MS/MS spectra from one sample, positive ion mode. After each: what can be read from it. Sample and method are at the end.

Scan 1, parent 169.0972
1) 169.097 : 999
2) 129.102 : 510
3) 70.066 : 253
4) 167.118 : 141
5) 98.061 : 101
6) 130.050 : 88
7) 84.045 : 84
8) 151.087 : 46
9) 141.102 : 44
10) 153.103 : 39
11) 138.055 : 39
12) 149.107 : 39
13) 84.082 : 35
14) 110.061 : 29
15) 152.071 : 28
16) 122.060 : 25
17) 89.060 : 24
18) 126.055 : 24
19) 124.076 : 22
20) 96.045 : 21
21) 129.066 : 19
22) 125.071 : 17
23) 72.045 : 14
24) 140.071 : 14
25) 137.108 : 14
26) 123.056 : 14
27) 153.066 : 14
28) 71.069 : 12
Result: Likely formula C8H12N2O2 ([M+H]+, ion C8H13N2O2+). Retention time: 91 s.
Chance of each structure for C8H12N2O2 [M+H]+: Cyclo(-Ala-Pro), CC1N=C(O)C2CCCN2C1=O 33% | CN1CC(=O)N2CCCC2C1=O 7% | N-prop-2-enoylpyrrolidine-2-carboxamide, C=CC(=O)NC(=O)C1CCCN1 7% | something else 53%
Annotated peaks: 169.097: precursor | 152.071: C8H10NO2+ (loss of NH3) | 151.087: C8H11N2O+ (loss of H2O) | 141.102: C7H13N2O+ (loss of CO) | 138.055: C7H8NO2+ (loss of CH5N) | 126.055: C6H8NO2+ (loss of C2H5N) | 124.076: C7H10NO+ (loss of CH3NO) | 122.060: C7H8NO+ (loss of CH5NO) | 110.061: C6H8NO+ (loss of C2H5NO) | 98.061: C5H8NO+ (loss of C3H5NO) | 96.045: C5H6NO+ (loss of C3H7NO) | 84.082: C5H10N+ (loss of C3H3NO2) | 84.045: C4H6NO+ (loss of C4H7NO) | 70.066: C4H8N+ (loss of C4H5NO2)

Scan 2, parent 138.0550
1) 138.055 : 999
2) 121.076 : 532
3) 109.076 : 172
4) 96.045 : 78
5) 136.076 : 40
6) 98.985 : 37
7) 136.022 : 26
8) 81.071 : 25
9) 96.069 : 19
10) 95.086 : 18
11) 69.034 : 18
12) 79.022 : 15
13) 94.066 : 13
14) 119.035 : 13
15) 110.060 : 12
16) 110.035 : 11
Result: Ion formula probably C7H8NO2+. Retention time: 92 s.

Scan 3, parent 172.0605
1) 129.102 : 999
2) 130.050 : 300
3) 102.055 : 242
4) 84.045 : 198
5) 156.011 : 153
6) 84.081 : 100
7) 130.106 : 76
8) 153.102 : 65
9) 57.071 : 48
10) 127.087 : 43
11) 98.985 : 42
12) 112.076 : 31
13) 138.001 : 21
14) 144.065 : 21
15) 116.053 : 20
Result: Likely formula C7H9NO4 ([M+H]+, ion C7H10NO4+). Some main peaks are unassigned, so the spectrum may be mixed. Retention time: 92 s.

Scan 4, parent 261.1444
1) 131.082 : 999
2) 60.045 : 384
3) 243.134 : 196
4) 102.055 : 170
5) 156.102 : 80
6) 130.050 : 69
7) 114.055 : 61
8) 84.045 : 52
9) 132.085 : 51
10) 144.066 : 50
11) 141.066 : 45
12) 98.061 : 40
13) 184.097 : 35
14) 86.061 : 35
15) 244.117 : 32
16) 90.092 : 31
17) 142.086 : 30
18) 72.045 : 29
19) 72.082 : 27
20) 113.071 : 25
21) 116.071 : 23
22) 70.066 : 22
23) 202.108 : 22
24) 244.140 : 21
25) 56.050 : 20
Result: Likely formula C11H20N2O5 ([M+H]+, ion C11H21N2O5+). Retention time: 95 s.
Annotated peaks: 243.134: C11H19N2O4+ (loss of H2O) | 156.102: C8H14NO2+ (loss of C3H7NO3) | 144.066: C6H10NO3+ (loss of C5H11NO2) | 141.066: C6H9N2O2+ (loss of C5H12O3) | 131.082: C5H11N2O2+ (loss of C6H10O3) | 130.050: C5H8NO3+ (loss of C6H13NO2) | 114.055: C5H8NO2+ (loss of C6H13NO3) | 102.055: C4H8NO2+ (loss of C7H13NO3) | 98.061: C5H8NO+ (loss of C6H13NO4) | 84.045: C4H6NO+ (loss of C7H15NO4) | 60.045: C2H6NO+

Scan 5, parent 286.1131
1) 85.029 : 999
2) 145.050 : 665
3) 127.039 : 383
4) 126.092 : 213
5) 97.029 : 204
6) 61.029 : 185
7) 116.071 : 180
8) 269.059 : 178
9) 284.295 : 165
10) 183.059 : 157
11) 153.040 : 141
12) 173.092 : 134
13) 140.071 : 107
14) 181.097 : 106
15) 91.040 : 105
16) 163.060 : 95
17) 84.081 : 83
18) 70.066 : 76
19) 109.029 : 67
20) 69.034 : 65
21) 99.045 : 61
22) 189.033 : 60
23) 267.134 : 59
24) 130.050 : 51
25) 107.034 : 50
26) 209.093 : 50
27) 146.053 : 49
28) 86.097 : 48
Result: Ion formula probably C9H20NO9+. Retention time: 95 s.
Annotated peaks: 163.060: C6H11O5+ (loss of C3H9NO4) | 153.040: C4H9O6+ (loss of C5H11NO3) | 145.050: C6H9O4+ (loss of C3H11NO5) | 127.039: C6H7O3+ (loss of C3H13NO6) | 109.029: C6H5O2+ (loss of C3H15NO7) | 107.034: C3H7O4+ (loss of C6H13NO5) | 99.045: C5H7O2+ (loss of C4H13NO7) | 97.029: C5H5O2+ (loss of C4H15NO7) | 91.040: C3H7O3+ (loss of C6H13NO6) | 85.029: C4H5O2+ | 69.034: C4H5O+ | 61.029: C2H5O2+

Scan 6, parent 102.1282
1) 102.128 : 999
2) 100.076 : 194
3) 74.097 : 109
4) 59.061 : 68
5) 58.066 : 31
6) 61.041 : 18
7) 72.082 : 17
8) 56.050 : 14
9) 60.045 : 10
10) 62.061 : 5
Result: Mass differences fit C2H4 to 74.097. Formula: undetermined. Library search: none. Retention time: 96 s.

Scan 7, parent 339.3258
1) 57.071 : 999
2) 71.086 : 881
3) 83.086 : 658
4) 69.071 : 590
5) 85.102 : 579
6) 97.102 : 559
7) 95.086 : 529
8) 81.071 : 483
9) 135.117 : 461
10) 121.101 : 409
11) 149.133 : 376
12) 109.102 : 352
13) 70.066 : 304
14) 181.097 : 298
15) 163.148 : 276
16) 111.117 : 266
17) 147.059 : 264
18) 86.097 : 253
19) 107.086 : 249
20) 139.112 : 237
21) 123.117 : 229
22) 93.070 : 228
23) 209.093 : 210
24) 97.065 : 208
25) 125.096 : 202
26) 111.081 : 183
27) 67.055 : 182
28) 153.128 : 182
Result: Small ions: 153.128 C10H17O+, 139.112 C9H15O+, 135.117 C10H15+, 125.096 C8H13O+, 123.117 C9H15+, 121.101 C9H13+, 111.117 C8H15+, 111.081 C7H11O+, 109.102 C8H13+, 107.086 C8H11+, 97.102 C7H13+, 97.065 C6H9O+, 95.086 C7H11+, 93.070 C7H9+, 85.102 C6H13+, 81.071 C6H9+. Formula: undetermined. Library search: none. Retention time: 97 s.

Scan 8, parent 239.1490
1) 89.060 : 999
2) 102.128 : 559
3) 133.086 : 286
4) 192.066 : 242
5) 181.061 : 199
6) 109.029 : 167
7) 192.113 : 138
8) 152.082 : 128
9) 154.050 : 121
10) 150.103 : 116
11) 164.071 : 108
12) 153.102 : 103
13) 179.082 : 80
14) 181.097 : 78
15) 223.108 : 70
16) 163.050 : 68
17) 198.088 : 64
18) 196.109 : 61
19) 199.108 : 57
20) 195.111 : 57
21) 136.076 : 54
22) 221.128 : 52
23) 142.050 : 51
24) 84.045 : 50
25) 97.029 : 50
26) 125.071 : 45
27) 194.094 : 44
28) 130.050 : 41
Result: Likely formula C10H22O6 ([M+H]+, ion C10H23O6+). Retention time: 98 s.

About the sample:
Sample origin: Streptomyces nojiriensis
Mass spectrometer: Q Exactive HF
Preparation in this study: Culture extract analysed by LC-MS/MS on a Q Exactive HF; HPLC with UV detection at 310 and 420 nm; molecular networking on GNPS.
Strain: JCM 3382
Genotype: wild type
Material: culture extract
Genome: CP071139
Dataset: LC-MS/MS analaysis of Streptomyces nojiriensis JCM 3382 for secondary metabolite screening
